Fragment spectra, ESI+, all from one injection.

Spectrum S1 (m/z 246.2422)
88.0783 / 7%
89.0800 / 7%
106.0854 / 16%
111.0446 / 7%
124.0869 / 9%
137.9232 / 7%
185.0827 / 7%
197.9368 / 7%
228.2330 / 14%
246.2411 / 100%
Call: Ion formula probably C14H32NO2+. It comes off at 4.2 min.

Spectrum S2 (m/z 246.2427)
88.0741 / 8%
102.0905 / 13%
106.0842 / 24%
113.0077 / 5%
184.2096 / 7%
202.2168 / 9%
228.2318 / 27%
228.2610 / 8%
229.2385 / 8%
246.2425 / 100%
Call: Ion formula probably C14H32NO2+. It comes off at 4.3 min.

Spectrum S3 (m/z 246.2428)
88.0750 / 5% [C4H10NO+ (C10H22O lost)]
103.0934 / 4%
106.0857 / 10% [C4H12NO2+ (C10H20 lost)]
122.9137 / 3%
125.0587 / 4%
202.2182 / 9% [C12H28NO+ (C2H4O lost)]
203.2168 / 7%
228.2327 / 29% [C14H30NO+ (H2O lost)]
229.2340 / 3%
246.2427 / 100% [C14H32NO2+ (precursor)]
Call: Ion formula probably C14H32NO2+. It comes off at 4.4 min.
Structure candidates for C14H28O2 [M+NH4]+, most likely first: Myristic acid, CCCCCCCCCCCCCC(=O)O: 0.26; none of these: 0.74

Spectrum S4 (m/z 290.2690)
88.0761 / 19% [C4H10NO+]
118.0854 / 15% [C5H12NO2+ (C11H24O lost)]
147.0414 / 4%
153.0117 / 3%
240.2299 / 4%
242.2476 / 100% [C15H32NO+ (CH4O2 lost)]
243.2501 / 24%
245.1006 / 4%
272.2557 / 10% [C16H34NO2+ (H2O lost)]
290.2689 / 30% [C16H36NO3+ (precursor)]
Call: Likely formula C16H35NO3 ([M+H]+, ion C16H36NO3+). Class: Organonitrogen compounds. It comes off at 5.3 min.
Structure candidates for C16H35NO3 [M+H]+, most likely first: N,N-bis(2-hydroxyethyl)dodecan-1-amine oxide, CCCCCCCCCCCC[N+]([O-])(CCO)CCO: 0.46; none of these: 0.54

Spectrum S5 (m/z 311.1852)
111.0429 / 11% [C6H7O2+]
125.0573 / 10%
153.0536 / 35% [C8H9O3+ (C9H18O2 lost)]
163.1116 / 6% [C11H15O+ (C6H12O4 lost)]
181.1215 / 13% [C11H17O2+ (C6H10O3 lost)]
191.1079 / 23% [C12H15O2+ (C5H12O3 lost)]
209.1177 / 100% [C12H17O3+ (C5H10O2 lost)]
210.1217 / 16%
219.1025 / 6%
237.1098 / 13% [C13H17O4+ (C4H10O lost)]
Call: Likely formula C17H26O5 ([M+H]+, ion C17H27O5+). It comes off at 5.4 min.

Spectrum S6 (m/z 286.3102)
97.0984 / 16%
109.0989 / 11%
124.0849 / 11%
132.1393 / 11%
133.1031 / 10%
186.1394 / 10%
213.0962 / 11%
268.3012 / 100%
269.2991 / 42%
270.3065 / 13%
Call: A weak lead: SPB 18:0;O, C18H39NO, [M+H]+. Some main peaks are unassigned, so the spectrum may be mixed. It comes off at 5.8 min.

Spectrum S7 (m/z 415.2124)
91.0537 / 22% [C7H7+]
107.0852 / 17% [C8H11+]
119.0849 / 100% [C9H11+]
135.0800 / 38% [C9H11O+]
148.1212 / 11%
149.1270 / 15%
173.0945 / 15%
181.1262 / 10%
319.3091 / 11%
413.2899 / 17%
Call: Ion formula probably C22H32NaO6+. It comes off at 5.9 min.
Structure candidates for C22H32O6 [M+Na]+, most likely first: CC(=O)OC1(C)C(OC(=O)C2(C)OC2C)CCC2(C)CC(=O)C(=C(C)C)CC21: 0.22; none of these: 0.78

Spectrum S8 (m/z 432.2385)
107.0850 / 43% [C8H11+]
111.0426 / 9% [C6H7O2+]
119.0851 / 100% [C9H11+]
121.0653 / 10% [C8H9O+]
123.0860 / 9%
135.0806 / 46% [C9H11O+]
156.9960 / 11%
167.1414 / 10% [C11H19O+]
189.1267 / 9% [C13H17O+]
329.2104 / 12% [C21H29O3+ (C3H5NO3 lost)]
Call: Ion formula probably C24H34NO6+. This ion alone may not settle the call. It comes off at 5.9 min.

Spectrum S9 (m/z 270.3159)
95.0926 / 2%
102.1300 / 5%
109.1002 / 4%
131.0927 / 2%
184.2056 / 4% [C12H26N+ (C6H14 lost)]
186.2226 / 43% [C12H28N+ (C6H12 lost)]
187.2240 / 8%
205.0687 / 3%
219.0783 / 2%
270.3157 / 100% [C18H40N+ (precursor)]
Call: Ion formula probably C18H40N+. It comes off at 6.1 min.

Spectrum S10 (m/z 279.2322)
105.0705 / 10% [C8H9+ (C10H22O2 lost)]
109.1032 / 6%
133.0988 / 11%
135.0862 / 6%
161.1314 / 9% [C12H17+ (C6H14O2 lost)]
163.1116 / 8% [C11H15O+ (C7H16O lost)]
196.0618 / 14%
203.1432 / 15%
219.1744 / 100% [C15H23O+ (C3H8O lost)]
220.1798 / 8%
Call: Ion formula probably C18H31O2+. It comes off at 6.2 min.

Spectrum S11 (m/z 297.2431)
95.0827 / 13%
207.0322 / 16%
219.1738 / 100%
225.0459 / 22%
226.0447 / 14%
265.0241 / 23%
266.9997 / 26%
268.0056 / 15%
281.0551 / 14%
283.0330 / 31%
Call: Ion formula probably C18H33O3+. Some main peaks are unassigned, so the spectrum may be mixed. It comes off at 6.2 min.

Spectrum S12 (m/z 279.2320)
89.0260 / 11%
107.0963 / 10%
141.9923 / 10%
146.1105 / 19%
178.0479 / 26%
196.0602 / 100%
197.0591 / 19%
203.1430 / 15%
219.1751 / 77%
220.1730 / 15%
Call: Ion formula probably C18H31O2+. Some main peaks are unassigned, so the spectrum may be mixed. It comes off at 6.2 min.

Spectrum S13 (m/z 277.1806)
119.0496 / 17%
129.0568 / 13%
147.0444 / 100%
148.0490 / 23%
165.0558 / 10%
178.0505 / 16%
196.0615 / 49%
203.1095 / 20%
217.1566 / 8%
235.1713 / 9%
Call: Ion formula probably C17H25O3+. Some main peaks are unassigned, so the spectrum may be mixed. It comes off at 6.2 min.

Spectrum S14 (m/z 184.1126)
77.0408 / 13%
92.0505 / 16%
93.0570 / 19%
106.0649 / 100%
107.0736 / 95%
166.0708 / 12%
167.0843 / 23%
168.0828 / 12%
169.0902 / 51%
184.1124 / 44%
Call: Tentative formulas, best first: C13H14N+ (score 0.93, explains 48%). Top candidate: [M+H]+ of C13H13N. If C13H14N+: assigned ions: 167.0843 C13H11+, 106.0649 C7H8N+, 92.0505 C6H6N+. Neutral losses: NH3 to 167.0843, C6H6 to 106.0649. It comes off at 6.3 min.

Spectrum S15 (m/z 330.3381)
88.0772 / 3% [C4H10NO+]
89.0786 / 2%
102.0948 / 5%
106.0866 / 5% [C4H12NO2+]
147.1144 / 2%
268.2987 / 3% [C18H38N+ (C2H6O2 lost)]
286.3107 / 3% [C18H40NO+ (C2H4O lost)]
312.3264 / 12% [C20H42NO+ (H2O lost)]
313.3333 / 3%
330.3371 / 100% [C20H44NO2+ (precursor)]
Call: Ion formula probably C20H44NO2+. It comes off at 6.5 min.

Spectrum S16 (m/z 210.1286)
79.0561 / 4%
80.0740 / 4%
91.0539 / 5% [C7H7+ (C8H9N lost)]
108.0945 / 4%
168.0815 / 4% [C12H10N+ (C3H6 lost)]
179.0708 / 8%
193.0903 / 13%
194.0977 / 100% [C14H12N+ (CH4 lost)]
195.1017 / 29%
210.1270 / 12% [C15H16N+ (precursor)]
Call: Likely formula C15H15N ([M+H]+, ion C15H16N+). It comes off at 6.5 min.
Structure candidates for C15H15N [M+H]+, most likely first: 9,9-dimethyl-10H-acridine, CC1(C)c2ccccc2Nc2ccccc21: 0.22; 1,1,2-Trimethyl-1H-benzo[e]indole, CC1=Nc2ccc3ccccc3c2C1(C)C: 0.05; none of these: 0.73

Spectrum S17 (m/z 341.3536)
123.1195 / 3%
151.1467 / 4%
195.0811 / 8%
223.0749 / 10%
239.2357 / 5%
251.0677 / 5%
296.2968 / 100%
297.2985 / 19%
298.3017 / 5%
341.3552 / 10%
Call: Tentative formulas, best first: C21H45N2O+ (score 0.18, explains 48%). Neutral losses: C2H7N to 296.2968. It comes off at 6.5 min.

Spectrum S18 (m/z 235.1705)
105.0715 / 14% [C8H9+ (C7H14O2 lost)]
107.0458 / 8%
123.0426 / 8% [C7H7O2+ (C8H16 lost)]
142.0495 / 8%
163.0798 / 12%
179.1081 / 100% [C11H15O2+ (C4H8 lost)]
179.1368 / 7%
180.1101 / 15%
226.1140 / 7%
235.1700 / 80% [C15H23O2+ (precursor)]
Call: Likely formula C15H22O2 ([M+H]+, ion C15H23O2+). It comes off at 6.6 min.

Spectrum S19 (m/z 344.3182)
88.0762 / 24% [C4H10NO+]
89.0794 / 3%
106.0861 / 28% [C4H12NO2+]
109.1011 / 3%
283.2645 / 100% [C18H35O2+ (C2H7NO lost)]
284.2672 / 14%
285.2725 / 4%
344.3164 / 3% [C20H42NO3+ (precursor)]
Call: [M+H]+ of C20H41NO3; a weak lead is N,N-bis(2-hydroxyethyl)hexadecanamide, CCCCCCCCCCCCCCCC(=O)N(CCO)CCO or something close to it. Class: Fatty Acyls. It comes off at 6.7 min.
Structure candidates for C20H41NO3 [M+H]+, most likely first: N,N-bis(2-hydroxyethyl)hexadecanamide, CCCCCCCCCCCCCCCC(=O)N(CCO)CCO: 0.23; 2-(2-hydroxyethylamino)ethyl hexadecanoate, CCCCCCCCCCCCCCCC(=O)OCCNCCO (in silico): 0.05; none of these: 0.72

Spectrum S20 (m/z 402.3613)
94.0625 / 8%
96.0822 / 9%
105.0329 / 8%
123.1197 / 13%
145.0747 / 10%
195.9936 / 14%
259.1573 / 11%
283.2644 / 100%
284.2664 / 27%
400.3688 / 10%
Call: Tentative formulas, best first: C23H48NO4+ (score 0.18, explains 44%). Fragments with one fitting formula: 96.0822 C6H10N+. It comes off at 6.8 min.

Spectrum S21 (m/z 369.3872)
324.3283 / 100% [C21H42NO+ (C2H7N lost)]
325.3317 / 22%
369.3861 / 13% [C23H49N2O+ (precursor)]
Call: Ion formula probably C23H49N2O+. It comes off at 7.1 min.
Structure candidates for C23H48N2O [M+H]+, most likely first: Stearamidopropyl dimethylamine, CCCCCCCCCCCCCCCCCC(=O)NCCCN(C)C: 0.33; N-[3-(dimethylamino)propyl]-16-methylheptadecanamide, CC(C)CCCCCCCCCCCCCCC(=O)NCCCN(C)C: 0.16; N-[1-(dimethylamino)propan-2-yl]octadecanamide, CCCCCCCCCCCCCCCCCC(=O)NC(C)CN(C)C: 0.03; none of these: 0.48

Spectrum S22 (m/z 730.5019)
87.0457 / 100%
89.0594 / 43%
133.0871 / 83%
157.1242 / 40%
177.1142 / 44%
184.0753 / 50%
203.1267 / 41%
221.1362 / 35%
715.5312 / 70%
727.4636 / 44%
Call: Fragments with one fitting formula: 89.0594 C4H9O2+, 87.0457 C4H7O2+. Possible markers: 89.0594 (polyethylene glycol unit). It comes off at 7.3 min.

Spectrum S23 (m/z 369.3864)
106.0873 / 4%
109.1027 / 3%
149.1218 / 3%
324.3290 / 100% [C21H42NO+ (C2H7N lost)]
325.3322 / 15%
369.3873 / 14% [C23H49N2O+ (precursor)]
Call: Ion formula probably C23H49N2O+. It comes off at 7.3 min.
Structure candidates for C23H48N2O [M+H]+, most likely first: Stearamidopropyl dimethylamine, CCCCCCCCCCCCCCCCCC(=O)NCCCN(C)C: 0.33; N-[3-(dimethylamino)propyl]-16-methylheptadecanamide, CC(C)CCCCCCCCCCCCCCC(=O)NCCCN(C)C: 0.16; N-[1-(dimethylamino)propan-2-yl]octadecanamide, CCCCCCCCCCCCCCCCCC(=O)NC(C)CN(C)C: 0.03; none of these: 0.48

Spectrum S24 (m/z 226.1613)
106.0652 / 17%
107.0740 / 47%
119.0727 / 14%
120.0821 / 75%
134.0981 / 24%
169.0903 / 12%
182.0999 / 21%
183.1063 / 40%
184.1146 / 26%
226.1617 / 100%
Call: Tentative formulas, best first: C13H24NS+ (score 0.61, explains 72%). Top candidate: [M+H]+ of C13H23NS. If C13H24NS+: peaks explained: 184.1146 C10H18NS+, 182.0999 C10H16NS+, 120.0821 C8H10N+, 106.0652 C7H8N+. Neutral losses: C3H6 to 184.1146. It comes off at 7.3 min.

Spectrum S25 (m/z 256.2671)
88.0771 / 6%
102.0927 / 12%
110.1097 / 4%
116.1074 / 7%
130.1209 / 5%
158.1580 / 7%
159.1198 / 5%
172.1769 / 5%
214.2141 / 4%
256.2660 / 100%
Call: Fragments with one fitting formula: 102.0927 C5H12NO+, 88.0771 C4H10NO+. It comes off at 7.8 min.

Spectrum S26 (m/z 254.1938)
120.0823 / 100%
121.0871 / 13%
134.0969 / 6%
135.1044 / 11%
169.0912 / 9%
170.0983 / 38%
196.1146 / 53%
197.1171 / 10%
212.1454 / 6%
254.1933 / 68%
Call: Tentative formulas, best first: C15H28NS+ (score 0.81, explains 79%). Top candidate: [M+H]+ of C15H27NS. If C15H28NS+: fragment formulas: 212.1454 C12H22NS+, 196.1146 C11H18NS+, 170.0983 C9H16NS+, 134.0969 C9H12N+. It comes off at 7.9 min.

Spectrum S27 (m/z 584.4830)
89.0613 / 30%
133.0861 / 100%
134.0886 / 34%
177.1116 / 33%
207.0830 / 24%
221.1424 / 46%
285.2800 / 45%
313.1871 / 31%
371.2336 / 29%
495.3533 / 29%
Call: Fragments with one fitting formula: 89.0613 C4H9O2+. Possible markers: 89.0613 (polyethylene glycol unit). It comes off at 8.1 min.

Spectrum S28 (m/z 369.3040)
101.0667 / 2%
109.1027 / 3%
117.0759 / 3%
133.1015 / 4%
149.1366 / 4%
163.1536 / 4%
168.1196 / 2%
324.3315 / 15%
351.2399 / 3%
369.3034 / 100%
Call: Fragments with one fitting formula: 163.1536 C6H19N4O+, 133.1015 C10H13+, 109.1027 C8H13+. It comes off at 8.1 min.

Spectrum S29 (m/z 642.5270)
89.0614 / 55%
121.0162 / 73%
133.0879 / 100%
137.0111 / 65%
153.0063 / 59%
171.0160 / 64%
177.1149 / 58%
299.2999 / 47%
391.3133 / 60%
625.5059 / 37% [C37H69O7+ (NH3 lost)]
Call: Ion formula probably C37H72NO7+. This spectrum alone may not be enough to confirm it. It comes off at 8.3 min.

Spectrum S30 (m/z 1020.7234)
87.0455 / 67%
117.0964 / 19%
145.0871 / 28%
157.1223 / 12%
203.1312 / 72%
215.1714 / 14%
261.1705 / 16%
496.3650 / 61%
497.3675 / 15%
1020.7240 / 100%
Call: Fragments with one fitting formula: 87.0455 C4H7O2+. It comes off at 8.4 min.

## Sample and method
Acquired on: maXis
Sample metadata: method: C18 RP-UHPLC, positive mode, maXis Impact; run type: blank
Dataset: Breast Milk metabolomics - Solvent Screen - take 2
Accession: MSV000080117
